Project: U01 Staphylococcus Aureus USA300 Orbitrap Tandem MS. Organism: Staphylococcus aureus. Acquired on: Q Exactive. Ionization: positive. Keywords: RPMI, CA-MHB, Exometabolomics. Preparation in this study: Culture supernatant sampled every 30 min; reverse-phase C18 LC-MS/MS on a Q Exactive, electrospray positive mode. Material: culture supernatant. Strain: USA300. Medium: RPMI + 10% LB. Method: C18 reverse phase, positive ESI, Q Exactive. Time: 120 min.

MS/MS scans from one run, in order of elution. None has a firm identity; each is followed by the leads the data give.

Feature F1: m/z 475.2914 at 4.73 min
58.952, 48;
70.065, 999 C4H8N+;
71.069, 53;
72.081, 80 C4H10N+;
76.940, 55;
86.068, 47;
86.097, 323 C5H12N+;
88.903, 57;
95.942, 57;
116.071, 183 C5H10NO2+;
120.081, 65 C8H10N+;
130.980, 53;
185.216, 57;
202.913, 54;
211.144, 70 C11H19N2O2+;
219.150, 106 C13H19N2O+;
229.155, 120 C11H21N2O3+;
340.887, 58;
407.298, 64
Tentative composition C25H39N4O5+.
Chance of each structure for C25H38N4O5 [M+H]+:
  CCC(C)C(NC(=O)C1CCCN1C(=O)C(N)Cc1ccccc1)C(=O)NC(C(=O)O)C(C)C, p=11%
  something else, p=89%

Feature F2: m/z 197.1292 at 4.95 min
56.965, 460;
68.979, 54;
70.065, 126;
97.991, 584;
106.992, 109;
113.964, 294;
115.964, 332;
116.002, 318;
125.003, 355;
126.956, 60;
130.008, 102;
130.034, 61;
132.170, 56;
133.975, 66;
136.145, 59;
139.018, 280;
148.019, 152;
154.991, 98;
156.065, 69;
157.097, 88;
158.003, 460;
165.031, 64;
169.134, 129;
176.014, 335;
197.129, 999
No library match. No confident formula. Neutral losses: CO to 169.134. Small ions: 169.134 C9H17N2O+, 157.097 C7H13N2O2+, 70.065 C4H8N+. Often a marker: 70.065 (proline immonium); isomers are possible.

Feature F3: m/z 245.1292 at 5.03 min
59.050, 50 C3H7O+;
66.012, 45;
70.065, 308 C4H8N+;
70.987, 50;
72.986, 46;
81.915, 58;
120.081, 123 C8H10N+;
151.086, 79 C8H11N2O+ loss of C6H6O;
181.098, 63 C9H13N2O2+ loss of C5H4;
188.070, 65 C11H10NO2+ loss of C3H7N;
199.913, 54;
227.820, 59;
228.123, 97;
245.129, 999 C14H17N2O2+ (precursor)
Tentatively cyclo(L-Phe-D-Pro), O=C1NC(Cc2ccccc2)C(=O)N2CCCC12 or a related isomer (C14H16N2O2, [M+H]+). Class: Carboxylic acids and derivatives. A better scan would help confirm this.
Chance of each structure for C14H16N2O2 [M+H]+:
  cyclo(L-Phe-D-Pro), O=C1NC(Cc2ccccc2)C(=O)N2CCCC12, p=56%
  something else, p=44%
